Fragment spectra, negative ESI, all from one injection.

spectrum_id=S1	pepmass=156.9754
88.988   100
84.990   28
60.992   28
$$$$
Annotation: Reads as magnesium adduct ion (MgC5H2O3Na-). (p = 0.51). Observed at 2.3 min. CE 40.

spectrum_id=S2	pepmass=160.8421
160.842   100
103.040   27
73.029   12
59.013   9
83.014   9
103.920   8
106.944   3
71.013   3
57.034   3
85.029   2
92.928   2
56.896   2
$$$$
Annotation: Likely inorganic or metal-containing ion. A better scan would help confirm this. (p = 0.78). Observed at 2.3 min. CE 40.

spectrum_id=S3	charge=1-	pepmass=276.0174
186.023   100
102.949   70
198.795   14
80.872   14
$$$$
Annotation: Likely inorganic or metal-containing ion. (p = 0.65). Observed at 2.3 min. CE 40.

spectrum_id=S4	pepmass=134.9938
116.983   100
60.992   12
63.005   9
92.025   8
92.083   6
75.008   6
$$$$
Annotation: Best ion formula, uncertain: C3H3O6-. (p = 0.51). Observed at 2.3 min. CE 40.
Annotated peaks: m/z 60.992 CHO3-; m/z 116.983 C3HO5-

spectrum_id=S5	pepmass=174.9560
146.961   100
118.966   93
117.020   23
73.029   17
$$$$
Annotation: Reads as calcium adduct ion (CaC3H3O6-). (p = 0.89). Observed at 2.3 min. CE 40.

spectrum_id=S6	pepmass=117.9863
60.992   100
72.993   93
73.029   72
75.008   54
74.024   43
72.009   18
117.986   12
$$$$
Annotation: Likely formula C3H2O5 ([M-H]-, ion C3HO5-). The selected precursor is its M+1 isotope peak. (p = 0.92). Observed at 2.4 min. CE 40.

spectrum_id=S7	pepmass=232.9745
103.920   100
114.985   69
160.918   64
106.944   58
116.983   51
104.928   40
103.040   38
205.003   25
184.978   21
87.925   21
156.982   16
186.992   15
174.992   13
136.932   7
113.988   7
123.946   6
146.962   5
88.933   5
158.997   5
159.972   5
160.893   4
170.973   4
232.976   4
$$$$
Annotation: Likely inorganic or metal-containing ion. (p = 0.80) The spectrum may be mixed. Observed at 2.4 min. CE 40.

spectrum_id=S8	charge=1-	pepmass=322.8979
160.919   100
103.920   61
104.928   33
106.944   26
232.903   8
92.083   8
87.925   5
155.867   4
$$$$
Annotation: Likely inorganic or metal-containing ion. (p = 0.80). Observed at 2.4 min. CE 40.

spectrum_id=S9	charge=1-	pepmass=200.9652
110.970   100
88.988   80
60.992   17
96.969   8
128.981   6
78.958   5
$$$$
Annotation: Likely inorganic or metal-containing ion. (p = 0.80). Observed at 2.3 min. CE 40.

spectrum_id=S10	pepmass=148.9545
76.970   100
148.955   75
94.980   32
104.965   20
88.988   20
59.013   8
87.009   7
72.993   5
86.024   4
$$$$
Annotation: Likely inorganic or metal-containing ion. (p = 0.80). Observed at 2.2 min. CE 40.

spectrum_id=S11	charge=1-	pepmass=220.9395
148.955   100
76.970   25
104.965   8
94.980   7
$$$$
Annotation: Likely inorganic or metal-containing ion. (p = 0.80). Observed at 2.3 min. CE 40.

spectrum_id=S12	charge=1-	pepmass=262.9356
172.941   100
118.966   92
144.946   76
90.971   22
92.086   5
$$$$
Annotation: Likely inorganic or metal-containing ion. (p = 0.80). Observed at 2.4 min. CE 40.

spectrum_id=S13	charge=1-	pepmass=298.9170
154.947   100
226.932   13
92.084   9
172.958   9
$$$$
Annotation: Likely inorganic or metal-containing ion. (p = 0.80). Observed at 2.3 min. CE 40.

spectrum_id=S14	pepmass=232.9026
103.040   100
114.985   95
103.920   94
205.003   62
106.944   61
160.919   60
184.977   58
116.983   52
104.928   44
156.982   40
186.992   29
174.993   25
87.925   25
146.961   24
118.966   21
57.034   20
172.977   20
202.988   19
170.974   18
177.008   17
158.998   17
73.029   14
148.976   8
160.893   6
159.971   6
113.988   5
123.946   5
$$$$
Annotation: Likely inorganic or metal-containing ion. (p = 0.80) The spectrum may be mixed. Observed at 2.4 min. CE 40.

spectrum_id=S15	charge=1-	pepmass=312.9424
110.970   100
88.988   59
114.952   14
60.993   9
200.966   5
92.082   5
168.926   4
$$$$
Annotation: Likely inorganic or metal-containing ion. (p = 0.80). Observed at 2.3 min. CE 40.

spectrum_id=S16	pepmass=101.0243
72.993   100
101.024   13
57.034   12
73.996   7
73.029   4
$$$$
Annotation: Best ion formula, uncertain: C4H5O3-. (p = 0.67). Observed at 2.3 min. CE 40.
Annotated peaks: m/z 57.034 C3H5O-; m/z 72.993 C2HO3-; m/z 73.029 C3H5O2-; m/z 101.024 C4H5O3- (precursor)

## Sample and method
Source: Canis lupus familiaris
Instrument: Thermo Q Exactive Orbitrap
Material: serum
Sample metadata: chromatography: Reversed phase; ACE Excel 2 C18-PFP (100 x 2.1mm, 2um)
Data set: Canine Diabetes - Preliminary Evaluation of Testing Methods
